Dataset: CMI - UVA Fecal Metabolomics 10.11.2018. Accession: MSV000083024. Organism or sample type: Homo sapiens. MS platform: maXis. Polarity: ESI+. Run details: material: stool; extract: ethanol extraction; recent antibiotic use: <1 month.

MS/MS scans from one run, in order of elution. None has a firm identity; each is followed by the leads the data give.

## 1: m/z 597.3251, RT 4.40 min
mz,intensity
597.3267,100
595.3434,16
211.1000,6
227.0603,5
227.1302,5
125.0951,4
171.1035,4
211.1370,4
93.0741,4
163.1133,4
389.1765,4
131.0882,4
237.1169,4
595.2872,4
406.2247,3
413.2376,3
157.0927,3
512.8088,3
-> Ion formula probably C29H50NaO11+. This ion alone may not settle the call.

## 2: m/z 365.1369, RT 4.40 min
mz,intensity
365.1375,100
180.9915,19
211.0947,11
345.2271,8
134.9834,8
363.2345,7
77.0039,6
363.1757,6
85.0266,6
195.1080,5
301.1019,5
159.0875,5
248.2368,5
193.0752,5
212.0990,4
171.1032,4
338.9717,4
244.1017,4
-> Ion formula probably C20H22NaO5+. This scan alone may not settle the call.

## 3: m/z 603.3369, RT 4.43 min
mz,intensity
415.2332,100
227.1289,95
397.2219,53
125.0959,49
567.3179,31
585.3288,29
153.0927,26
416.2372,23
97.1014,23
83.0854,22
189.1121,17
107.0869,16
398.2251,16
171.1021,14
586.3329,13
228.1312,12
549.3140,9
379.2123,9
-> Ion formula probably C30H51O12+.
Peak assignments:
- 83.0854 C6H11+
- 97.1014 C7H13+
- 107.0869 C8H11+
- 125.0959 C8H13O+
- 153.0927 C9H13O2+
- 171.1021 C9H15O3+
- 189.1121 C9H17O4+
- 227.1289 C12H19O4+
- 379.2123 C21H31O6+
- 397.2219 C21H33O7+
- 415.2332 C21H35O8+
- 567.3179 C30H47O10+
- 585.3288 C30H49O11+

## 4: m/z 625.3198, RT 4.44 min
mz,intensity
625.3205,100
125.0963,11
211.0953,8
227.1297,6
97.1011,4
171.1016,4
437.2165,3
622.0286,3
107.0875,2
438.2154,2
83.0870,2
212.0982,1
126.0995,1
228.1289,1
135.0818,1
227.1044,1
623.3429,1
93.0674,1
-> Ion formula probably C30H50NaO12+.
Peak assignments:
- 97.1011 C7H13+
- 125.0963 C8H13O+
- 135.0818 C9H11O+
- 171.1016 C9H15O3+
- 211.0953 C9H16NaO4+
- 227.1044 C13H16NaO2+
- 227.1297 C12H19O4+
- 437.2165 C21H34NaO8+
- 625.3205 precursor

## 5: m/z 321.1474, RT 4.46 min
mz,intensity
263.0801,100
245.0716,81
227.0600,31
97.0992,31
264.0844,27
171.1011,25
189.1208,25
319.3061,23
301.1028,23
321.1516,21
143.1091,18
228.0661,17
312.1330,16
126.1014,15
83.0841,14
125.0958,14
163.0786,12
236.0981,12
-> Ion formula probably C17H17N6O+.

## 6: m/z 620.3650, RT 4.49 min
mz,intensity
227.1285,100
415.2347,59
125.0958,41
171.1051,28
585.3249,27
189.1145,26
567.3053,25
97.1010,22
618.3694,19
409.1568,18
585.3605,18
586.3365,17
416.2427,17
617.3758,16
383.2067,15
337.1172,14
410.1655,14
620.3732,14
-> Ion formula probably C30H54NO12+. This scan alone may not settle the call.
Peak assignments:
- 97.1010 C7H13+
- 125.0958 C8H13O+
- 171.1051 C12H13N+•
- 227.1285 C12H19O4+
- 337.1172 C16H19NO7+•
- 383.2067 C20H31O7+
- 410.1655 C16H28NO11+
- 415.2347 C21H35O8+
- 416.2427 C21H36O8+•
- 586.3365 C30H50O11+•
- 620.3732 precursor

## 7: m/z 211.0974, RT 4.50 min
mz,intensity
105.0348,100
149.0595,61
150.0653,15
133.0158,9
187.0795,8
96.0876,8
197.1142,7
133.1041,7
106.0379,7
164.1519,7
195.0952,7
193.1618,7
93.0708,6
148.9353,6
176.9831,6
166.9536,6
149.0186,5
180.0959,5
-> Likely 2-(2-Hydroxyethoxy)ethyl benzoate, O=C(OCCOCCO)c1ccccc1 (C11H14O4, [M+H]+). Class: Benzene and substituted derivatives. This scan alone may not settle the call.
Peak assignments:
- 93.0708 C7H9+
- 105.0348 C7H5O+ benzoyl
- 149.0595 C9H9O2+ (piece *CCOC(=O)c1ccccc1)
Structure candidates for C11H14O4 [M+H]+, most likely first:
- 2-(2-Hydroxyethoxy)ethyl benzoate, O=C(OCCOCCO)c1ccccc1 71%
- something else 29%

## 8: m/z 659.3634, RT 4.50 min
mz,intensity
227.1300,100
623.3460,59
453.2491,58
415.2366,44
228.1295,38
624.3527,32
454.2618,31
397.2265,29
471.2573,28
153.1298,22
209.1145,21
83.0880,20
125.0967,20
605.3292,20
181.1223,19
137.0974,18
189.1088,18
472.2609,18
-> Ion formula probably C33H55O13+. This scan alone may not settle the call.

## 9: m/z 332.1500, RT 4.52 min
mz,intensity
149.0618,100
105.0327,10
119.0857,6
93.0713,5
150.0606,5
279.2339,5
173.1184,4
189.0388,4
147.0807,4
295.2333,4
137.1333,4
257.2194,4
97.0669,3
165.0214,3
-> The ion is C18H22NO5+. This scan alone may not settle the call. Some main peaks are unassigned, so the spectrum may be mixed.

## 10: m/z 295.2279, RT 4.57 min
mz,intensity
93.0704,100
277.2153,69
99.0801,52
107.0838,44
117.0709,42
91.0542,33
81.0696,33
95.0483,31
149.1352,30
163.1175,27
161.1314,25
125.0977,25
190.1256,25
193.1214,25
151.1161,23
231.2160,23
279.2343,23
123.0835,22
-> The ion is C18H31O3+.

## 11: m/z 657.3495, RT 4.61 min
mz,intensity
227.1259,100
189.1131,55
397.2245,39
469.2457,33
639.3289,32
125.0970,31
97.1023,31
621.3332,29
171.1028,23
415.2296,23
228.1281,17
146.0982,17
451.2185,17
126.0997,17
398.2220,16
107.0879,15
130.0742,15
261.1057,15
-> Low-mass fragments fit 171.1028 C9H15O3+, 125.0970 C8H13O+, 97.1023 C7H13+. No confident formula. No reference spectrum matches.

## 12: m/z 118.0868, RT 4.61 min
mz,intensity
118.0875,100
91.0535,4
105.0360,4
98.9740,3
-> The ion is C5H12NO2+.

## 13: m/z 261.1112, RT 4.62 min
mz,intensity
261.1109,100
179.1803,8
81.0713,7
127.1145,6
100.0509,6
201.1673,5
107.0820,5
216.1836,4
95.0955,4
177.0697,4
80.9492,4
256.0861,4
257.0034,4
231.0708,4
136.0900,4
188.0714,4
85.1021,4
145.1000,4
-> Ion formula probably C13H18NaO4+. This scan alone may not settle the call.

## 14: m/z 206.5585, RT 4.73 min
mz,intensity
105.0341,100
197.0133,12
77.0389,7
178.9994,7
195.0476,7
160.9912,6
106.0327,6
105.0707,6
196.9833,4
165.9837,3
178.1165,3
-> No confident formula. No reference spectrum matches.

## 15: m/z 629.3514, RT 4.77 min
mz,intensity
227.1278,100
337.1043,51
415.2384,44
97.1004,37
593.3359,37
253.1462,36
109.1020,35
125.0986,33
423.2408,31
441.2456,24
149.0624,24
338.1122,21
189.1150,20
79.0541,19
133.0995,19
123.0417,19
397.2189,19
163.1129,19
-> Low-mass fragments fit 163.1129 C11H15O+, 109.1020 C8H13+, 79.0541 C6H7+. No confident formula. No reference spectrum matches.
